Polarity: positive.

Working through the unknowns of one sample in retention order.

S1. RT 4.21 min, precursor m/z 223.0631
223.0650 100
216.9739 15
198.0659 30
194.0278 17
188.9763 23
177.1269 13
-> Likely siloxane background ion. A better scan would help confirm this. Confidence 0.93.

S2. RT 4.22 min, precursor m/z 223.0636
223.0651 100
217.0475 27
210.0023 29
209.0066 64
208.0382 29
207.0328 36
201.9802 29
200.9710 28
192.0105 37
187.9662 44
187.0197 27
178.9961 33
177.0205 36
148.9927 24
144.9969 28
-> Likely siloxane background ion. A better scan would help confirm this. Confidence 0.93.

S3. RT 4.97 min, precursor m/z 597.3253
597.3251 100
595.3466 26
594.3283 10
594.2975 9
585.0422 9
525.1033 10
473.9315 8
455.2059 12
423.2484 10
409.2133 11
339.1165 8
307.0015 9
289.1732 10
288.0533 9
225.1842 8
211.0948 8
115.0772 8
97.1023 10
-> Composition C29H50NaO11+; not identified further. A better scan would help confirm this.

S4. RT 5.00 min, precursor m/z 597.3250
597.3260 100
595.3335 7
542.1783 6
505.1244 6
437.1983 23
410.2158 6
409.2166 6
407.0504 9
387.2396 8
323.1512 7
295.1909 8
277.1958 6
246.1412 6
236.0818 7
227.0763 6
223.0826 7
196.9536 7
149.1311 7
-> Composition C29H50NaO11+; not identified further. A better scan would help confirm this.

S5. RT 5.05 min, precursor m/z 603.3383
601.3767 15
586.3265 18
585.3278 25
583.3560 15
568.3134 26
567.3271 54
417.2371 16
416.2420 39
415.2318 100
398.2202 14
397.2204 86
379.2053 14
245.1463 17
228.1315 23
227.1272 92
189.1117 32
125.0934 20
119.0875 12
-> Tentative composition C30H51O12+. Confidence 0.58.
Peak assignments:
m/z 189.1117 C9H17O4+
m/z 227.1272 C12H19O4+
m/z 397.2204 C21H33O7+
m/z 415.2318 C21H35O8+
m/z 585.3278 C30H49O11+

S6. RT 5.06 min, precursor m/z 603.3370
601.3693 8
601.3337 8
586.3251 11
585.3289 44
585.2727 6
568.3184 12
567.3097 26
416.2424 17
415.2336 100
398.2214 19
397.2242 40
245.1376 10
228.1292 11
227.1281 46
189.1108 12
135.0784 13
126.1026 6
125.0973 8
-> Composition C30H51O12+; not identified further. This ion alone may not settle the call.

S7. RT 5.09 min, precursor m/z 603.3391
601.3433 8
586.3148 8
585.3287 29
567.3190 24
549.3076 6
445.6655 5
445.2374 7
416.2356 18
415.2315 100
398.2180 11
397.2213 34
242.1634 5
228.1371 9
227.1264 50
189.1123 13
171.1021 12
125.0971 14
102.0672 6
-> Tentative composition C30H51O12+. This ion alone may not settle the call. Confidence 0.62.
Peak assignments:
m/z 171.1021 C9H15O3+
m/z 189.1123 C9H17O4+
m/z 227.1264 C12H19O4+
m/z 397.2213 C21H33O7+
m/z 415.2315 C21H35O8+

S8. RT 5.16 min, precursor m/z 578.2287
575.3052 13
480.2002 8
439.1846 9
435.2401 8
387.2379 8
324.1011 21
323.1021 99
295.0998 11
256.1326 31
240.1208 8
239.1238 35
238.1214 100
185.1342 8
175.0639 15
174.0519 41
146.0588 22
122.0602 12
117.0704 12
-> Fragments with one fitting formula: 122.0602 C7H8NO+, 117.0704 C9H9+.

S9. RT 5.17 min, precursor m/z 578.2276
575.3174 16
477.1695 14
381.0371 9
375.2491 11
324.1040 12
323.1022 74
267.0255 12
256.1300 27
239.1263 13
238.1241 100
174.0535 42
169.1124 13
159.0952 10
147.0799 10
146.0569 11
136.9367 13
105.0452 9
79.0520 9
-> Fragments with one fitting formula: 105.0452 C6H5N2+.

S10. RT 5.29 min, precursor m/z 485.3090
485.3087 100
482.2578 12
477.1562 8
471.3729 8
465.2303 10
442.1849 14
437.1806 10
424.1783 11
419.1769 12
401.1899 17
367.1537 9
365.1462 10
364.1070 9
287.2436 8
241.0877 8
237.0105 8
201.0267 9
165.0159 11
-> Tentative composition C24H46NaO8+. This ion alone may not settle the call.

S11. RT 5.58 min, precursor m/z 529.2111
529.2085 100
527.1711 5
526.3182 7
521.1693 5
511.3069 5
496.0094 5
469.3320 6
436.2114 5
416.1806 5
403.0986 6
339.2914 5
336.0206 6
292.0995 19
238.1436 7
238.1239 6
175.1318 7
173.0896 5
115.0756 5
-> Composition C32H30N2NaO4+; not identified further. A better scan would help confirm this.

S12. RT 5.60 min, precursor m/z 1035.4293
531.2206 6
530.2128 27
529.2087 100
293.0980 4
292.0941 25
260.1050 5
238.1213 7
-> Composition C64H60N4NaO8+; not identified further. Some main peaks are unassigned, so the spectrum may be mixed.

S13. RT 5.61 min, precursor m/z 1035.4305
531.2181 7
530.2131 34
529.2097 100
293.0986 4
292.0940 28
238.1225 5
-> Composition C64H60N4NaO8+; not identified further. Some main peaks are unassigned, so the spectrum may be mixed.

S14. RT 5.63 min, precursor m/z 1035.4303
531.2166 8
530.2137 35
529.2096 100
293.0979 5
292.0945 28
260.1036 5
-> Composition C64H60N4NaO8+; not identified further. Some main peaks are unassigned, so the spectrum may be mixed.

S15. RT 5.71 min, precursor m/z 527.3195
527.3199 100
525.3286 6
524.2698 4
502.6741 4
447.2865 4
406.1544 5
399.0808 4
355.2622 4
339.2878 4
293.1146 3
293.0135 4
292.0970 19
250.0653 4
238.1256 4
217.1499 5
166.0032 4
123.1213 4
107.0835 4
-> Tentative composition C26H48NaO9+. This ion alone may not settle the call.
